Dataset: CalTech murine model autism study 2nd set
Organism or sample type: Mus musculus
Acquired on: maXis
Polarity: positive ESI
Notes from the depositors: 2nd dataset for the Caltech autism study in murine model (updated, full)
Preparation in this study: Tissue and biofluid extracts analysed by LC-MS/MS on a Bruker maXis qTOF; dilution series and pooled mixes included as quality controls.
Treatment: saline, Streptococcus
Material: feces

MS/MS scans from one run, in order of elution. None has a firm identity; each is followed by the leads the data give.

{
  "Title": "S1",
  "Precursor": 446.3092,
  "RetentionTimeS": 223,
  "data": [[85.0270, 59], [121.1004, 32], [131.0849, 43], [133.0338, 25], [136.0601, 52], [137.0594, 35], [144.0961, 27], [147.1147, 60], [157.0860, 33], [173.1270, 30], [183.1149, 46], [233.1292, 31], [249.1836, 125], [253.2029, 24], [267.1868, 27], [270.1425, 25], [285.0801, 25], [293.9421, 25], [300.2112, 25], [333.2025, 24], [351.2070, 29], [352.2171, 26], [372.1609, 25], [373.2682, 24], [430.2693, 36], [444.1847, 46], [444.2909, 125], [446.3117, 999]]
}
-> Fragments with one fitting formula: 157.0860 C8H13O3+, 131.0849 C10H11+, 121.1004 C9H13+.

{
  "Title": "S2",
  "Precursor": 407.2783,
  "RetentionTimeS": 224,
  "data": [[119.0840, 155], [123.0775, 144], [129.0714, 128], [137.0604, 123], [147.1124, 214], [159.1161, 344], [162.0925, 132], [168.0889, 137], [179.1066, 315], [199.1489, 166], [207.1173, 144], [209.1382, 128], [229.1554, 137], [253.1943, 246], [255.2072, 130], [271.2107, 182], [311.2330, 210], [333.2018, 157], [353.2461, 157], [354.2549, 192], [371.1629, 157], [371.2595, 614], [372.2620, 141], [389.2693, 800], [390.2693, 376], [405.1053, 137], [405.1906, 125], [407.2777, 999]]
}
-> Losses from the precursor: 3 H2O to 353.2461. Fragments with one fitting formula: 159.1161 C12H15+, 147.1124 C6H15N2O2+.

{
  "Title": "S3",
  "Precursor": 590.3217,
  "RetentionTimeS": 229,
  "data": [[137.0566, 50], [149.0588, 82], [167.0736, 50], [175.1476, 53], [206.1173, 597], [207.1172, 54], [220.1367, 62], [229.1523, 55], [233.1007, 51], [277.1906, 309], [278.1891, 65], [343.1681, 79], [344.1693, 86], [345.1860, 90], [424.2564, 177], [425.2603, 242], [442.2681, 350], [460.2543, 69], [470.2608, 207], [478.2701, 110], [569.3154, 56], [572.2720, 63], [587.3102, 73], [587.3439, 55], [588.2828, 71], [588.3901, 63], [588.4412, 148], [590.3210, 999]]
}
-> Tentatively the lipid LPC 22:6 (C30H50NO7P, [M+Na]+). This scan alone may not settle the call. (p = 0.53).
Annotated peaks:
  m/z 137.0566 C6H10NaO2+
  m/z 149.0588 C9H9O2+
  m/z 175.1476 C13H19+
  m/z 206.1173 C12H16NO2+
  m/z 278.1891 C20H24N+
  m/z 424.2564 C21H40NNaO4P+
  m/z 470.2608 C22H42NNaO6P+
  m/z 478.2701 C26H41NO5P+
  m/z 590.3210 C30H50NNaO7P+ precursor

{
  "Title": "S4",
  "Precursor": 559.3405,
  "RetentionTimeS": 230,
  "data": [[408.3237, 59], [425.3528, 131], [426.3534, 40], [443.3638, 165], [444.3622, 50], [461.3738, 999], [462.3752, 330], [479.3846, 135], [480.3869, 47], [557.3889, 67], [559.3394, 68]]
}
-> Ion formula probably C28H51N2O7S+. (p = 0.64).
Possible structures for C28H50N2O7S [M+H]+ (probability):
  CC(CCC(=O)NCCCCN)C1CCC2C3C(O)CC4CC(OS(=O)(=O)O)CCC4(C)C3CC(O)C12C (in silico): 0.06
  CC(CCC(=O)NCCCCN)C1CCC2C3C(OS(=O)(=O)O)CC4CC(O)CCC4(C)C3CC(O)C12C (in silico): 0.04
  something else: 0.90
Annotated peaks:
  m/z 425.3528 C25H49N2OS+
  m/z 443.3638 C25H51N2O2S+
  m/z 461.3738 C28H49N2O3+ loss of H2O4S
  m/z 479.3846 C28H51N2O4+ loss of SO3
  m/z 559.3394 C28H51N2O7S+ precursor

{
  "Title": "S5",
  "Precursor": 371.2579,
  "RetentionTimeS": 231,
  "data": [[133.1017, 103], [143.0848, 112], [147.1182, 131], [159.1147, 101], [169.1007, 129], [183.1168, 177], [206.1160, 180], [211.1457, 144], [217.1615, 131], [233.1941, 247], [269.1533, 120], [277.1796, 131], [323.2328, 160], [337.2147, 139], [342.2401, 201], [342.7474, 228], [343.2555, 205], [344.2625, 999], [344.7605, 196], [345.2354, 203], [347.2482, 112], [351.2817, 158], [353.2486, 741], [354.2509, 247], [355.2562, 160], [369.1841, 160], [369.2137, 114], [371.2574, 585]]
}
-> Ion formula probably C24H35O3+. Some main peaks are unassigned, so the spectrum may be mixed.

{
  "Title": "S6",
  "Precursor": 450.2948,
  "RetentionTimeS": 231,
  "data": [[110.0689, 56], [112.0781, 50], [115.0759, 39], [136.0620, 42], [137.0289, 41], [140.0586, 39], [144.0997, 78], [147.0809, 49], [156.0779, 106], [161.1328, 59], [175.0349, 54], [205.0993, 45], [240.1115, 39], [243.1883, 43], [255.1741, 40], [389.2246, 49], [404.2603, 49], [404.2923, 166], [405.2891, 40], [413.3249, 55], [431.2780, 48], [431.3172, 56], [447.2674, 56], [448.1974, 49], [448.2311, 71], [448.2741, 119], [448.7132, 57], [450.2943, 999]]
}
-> Unassigned.

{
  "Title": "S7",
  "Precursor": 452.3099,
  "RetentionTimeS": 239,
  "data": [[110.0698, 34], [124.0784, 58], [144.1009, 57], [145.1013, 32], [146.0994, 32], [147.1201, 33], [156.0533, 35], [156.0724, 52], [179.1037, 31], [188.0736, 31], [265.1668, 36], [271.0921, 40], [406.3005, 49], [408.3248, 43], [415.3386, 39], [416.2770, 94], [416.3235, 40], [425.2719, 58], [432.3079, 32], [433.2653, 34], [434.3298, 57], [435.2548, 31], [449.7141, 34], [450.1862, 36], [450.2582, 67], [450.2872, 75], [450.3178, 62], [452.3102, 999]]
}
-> Ion formula probably C24H42N3O5+. This scan alone may not settle the call.

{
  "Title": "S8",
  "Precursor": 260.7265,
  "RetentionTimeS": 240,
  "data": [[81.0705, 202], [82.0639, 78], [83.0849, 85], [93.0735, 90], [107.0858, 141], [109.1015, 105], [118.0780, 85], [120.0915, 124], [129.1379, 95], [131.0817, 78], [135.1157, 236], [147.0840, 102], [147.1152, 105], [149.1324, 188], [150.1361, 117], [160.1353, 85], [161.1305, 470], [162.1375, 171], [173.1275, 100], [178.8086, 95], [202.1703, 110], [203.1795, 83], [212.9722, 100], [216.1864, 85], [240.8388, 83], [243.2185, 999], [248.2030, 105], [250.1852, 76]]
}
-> Unknown.

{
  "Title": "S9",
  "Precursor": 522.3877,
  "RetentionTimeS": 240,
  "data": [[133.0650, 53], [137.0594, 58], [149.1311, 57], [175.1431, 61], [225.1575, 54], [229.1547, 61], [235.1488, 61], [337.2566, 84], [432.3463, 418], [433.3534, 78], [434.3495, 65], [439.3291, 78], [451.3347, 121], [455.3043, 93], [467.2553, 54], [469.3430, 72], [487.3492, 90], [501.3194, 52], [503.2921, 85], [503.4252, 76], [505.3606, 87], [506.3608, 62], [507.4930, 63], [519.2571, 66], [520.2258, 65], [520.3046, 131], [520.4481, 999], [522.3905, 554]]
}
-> Ion formula C29H52N3O5+; adduct and structure open. This scan alone may not settle the call.

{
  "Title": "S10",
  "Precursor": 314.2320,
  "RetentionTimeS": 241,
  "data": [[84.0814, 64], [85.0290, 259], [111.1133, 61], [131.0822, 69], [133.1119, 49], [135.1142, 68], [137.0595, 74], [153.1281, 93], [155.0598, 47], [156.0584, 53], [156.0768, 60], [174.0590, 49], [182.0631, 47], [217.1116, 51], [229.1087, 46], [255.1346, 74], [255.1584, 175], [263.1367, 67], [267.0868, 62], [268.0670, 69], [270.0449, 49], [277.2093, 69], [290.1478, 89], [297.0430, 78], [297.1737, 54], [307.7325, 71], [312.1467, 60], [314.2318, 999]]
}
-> Ion formula probably C17H32NO4+.

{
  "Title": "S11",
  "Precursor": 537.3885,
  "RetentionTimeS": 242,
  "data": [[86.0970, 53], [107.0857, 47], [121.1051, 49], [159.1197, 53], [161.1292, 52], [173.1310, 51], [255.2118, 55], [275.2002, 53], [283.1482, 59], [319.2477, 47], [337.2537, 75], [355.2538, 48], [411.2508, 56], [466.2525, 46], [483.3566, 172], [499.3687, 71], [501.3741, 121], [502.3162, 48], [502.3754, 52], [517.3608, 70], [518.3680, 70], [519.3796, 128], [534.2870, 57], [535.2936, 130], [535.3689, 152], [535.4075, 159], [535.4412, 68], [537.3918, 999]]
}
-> Losses from the precursor: 3 H2O to 483.3566. Fragments with one fitting formula: 173.1310 C13H17+, 107.0857 C8H11+.

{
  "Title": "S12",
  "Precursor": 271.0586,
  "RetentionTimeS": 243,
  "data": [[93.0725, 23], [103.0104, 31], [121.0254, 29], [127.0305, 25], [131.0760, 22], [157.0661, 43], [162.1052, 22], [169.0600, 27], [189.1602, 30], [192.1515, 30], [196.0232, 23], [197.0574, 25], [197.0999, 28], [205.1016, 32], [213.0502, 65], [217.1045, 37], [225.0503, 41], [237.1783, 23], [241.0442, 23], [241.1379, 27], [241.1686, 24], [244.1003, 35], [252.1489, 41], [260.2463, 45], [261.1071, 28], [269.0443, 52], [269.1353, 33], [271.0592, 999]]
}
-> Ion formula probably C15H11O5+. This scan alone may not settle the call.

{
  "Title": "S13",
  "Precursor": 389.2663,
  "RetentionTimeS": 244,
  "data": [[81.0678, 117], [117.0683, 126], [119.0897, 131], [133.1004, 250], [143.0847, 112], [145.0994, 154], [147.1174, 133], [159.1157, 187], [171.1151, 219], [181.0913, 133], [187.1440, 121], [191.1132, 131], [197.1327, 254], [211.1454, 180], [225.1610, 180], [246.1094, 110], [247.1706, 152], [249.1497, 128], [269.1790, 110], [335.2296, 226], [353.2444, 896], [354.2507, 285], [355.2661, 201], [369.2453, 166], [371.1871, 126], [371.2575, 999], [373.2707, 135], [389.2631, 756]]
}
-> Losses from the precursor: 2 H2O to 353.2444. Fragments with one fitting formula: 159.1157 C12H15+, 143.0847 C11H11+, 133.1004 C10H13+. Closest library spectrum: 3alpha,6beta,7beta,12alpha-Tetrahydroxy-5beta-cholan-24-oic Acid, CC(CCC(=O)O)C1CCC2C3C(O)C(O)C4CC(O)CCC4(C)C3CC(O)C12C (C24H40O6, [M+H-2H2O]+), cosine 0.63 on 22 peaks; too weak to name it.

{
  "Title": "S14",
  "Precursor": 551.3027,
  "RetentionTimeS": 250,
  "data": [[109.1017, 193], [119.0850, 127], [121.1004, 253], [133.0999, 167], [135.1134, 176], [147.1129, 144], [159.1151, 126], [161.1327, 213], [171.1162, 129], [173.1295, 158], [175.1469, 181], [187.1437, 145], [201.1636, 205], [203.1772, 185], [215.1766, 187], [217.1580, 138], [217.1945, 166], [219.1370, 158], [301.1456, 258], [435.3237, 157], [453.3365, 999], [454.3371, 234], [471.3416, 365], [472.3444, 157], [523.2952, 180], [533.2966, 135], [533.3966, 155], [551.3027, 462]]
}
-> Ion formula probably C30H47O7S+. (p = 0.84).
Annotated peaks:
  m/z 109.1017 C8H13+
  m/z 119.0850 C9H11+
  m/z 121.1004 C9H13+
  m/z 133.0999 C10H13+
  m/z 161.1327 C12H17+
  m/z 171.1162 C13H15+
  m/z 175.1469 C13H19+
  m/z 201.1636 C15H21+
  m/z 217.1580 C15H21O+
  m/z 217.1945 C16H25+
  m/z 219.1370 C14H19O2+
  m/z 301.1456 C15H25O4S+
  m/z 453.3365 C30H45O3+ loss of H2O4S
  m/z 551.3027 C30H47O7S+ precursor

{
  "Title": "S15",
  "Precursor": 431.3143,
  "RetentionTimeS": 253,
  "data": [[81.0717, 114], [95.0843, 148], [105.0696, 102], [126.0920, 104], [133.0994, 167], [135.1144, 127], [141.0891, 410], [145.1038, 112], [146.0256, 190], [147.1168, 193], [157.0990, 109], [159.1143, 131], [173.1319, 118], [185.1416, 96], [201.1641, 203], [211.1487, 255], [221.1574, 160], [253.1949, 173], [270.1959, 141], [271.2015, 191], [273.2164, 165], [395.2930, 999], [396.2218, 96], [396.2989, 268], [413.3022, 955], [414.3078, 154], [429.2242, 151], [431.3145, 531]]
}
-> Ion formula C27H43O4+; adduct and structure open.

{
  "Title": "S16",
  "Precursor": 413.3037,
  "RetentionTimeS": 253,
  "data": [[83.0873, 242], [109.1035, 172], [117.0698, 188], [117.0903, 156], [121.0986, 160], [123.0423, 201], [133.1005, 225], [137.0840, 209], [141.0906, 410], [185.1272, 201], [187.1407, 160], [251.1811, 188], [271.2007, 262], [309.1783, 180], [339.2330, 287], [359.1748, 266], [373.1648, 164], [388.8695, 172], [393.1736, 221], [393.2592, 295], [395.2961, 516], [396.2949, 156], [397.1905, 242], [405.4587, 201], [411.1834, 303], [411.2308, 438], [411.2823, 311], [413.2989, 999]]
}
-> Fragments with one fitting formula: 141.0906 C8H13O2+, 133.1005 C10H13+, 117.0698 C9H9+.

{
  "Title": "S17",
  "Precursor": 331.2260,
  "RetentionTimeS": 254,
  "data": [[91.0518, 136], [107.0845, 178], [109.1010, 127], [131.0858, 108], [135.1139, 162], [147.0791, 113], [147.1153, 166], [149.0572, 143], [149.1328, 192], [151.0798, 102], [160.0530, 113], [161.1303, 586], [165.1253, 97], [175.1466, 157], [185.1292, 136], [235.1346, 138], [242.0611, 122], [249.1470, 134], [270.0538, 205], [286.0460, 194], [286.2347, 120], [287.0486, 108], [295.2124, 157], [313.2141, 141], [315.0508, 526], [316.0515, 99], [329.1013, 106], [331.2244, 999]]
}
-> Ion formula C21H31O3+; adduct and structure open.

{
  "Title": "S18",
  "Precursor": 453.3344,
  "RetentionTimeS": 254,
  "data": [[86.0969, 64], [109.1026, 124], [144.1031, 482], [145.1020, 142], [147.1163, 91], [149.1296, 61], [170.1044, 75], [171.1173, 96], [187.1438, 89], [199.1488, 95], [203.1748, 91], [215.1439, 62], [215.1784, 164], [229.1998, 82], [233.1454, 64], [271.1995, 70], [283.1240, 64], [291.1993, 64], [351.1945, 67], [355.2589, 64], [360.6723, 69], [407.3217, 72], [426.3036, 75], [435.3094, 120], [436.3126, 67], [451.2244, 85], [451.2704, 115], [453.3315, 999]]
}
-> Fragments with one fitting formula: 147.1163 C11H15+, 86.0969 C5H12N+.

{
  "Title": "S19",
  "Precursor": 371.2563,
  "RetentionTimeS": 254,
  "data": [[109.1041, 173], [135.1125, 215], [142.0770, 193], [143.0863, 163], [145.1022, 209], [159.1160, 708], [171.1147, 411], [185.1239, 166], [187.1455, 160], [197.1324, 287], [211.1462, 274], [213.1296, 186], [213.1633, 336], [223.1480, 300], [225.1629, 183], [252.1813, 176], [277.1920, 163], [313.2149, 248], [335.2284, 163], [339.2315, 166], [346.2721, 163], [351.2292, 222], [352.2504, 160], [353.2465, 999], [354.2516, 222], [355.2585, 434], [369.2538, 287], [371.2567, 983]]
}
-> Losses from the precursor: H2O to 353.2465. Fragments with one fitting formula: 159.1160 C12H15+, 135.1125 C5H15N2O2+.
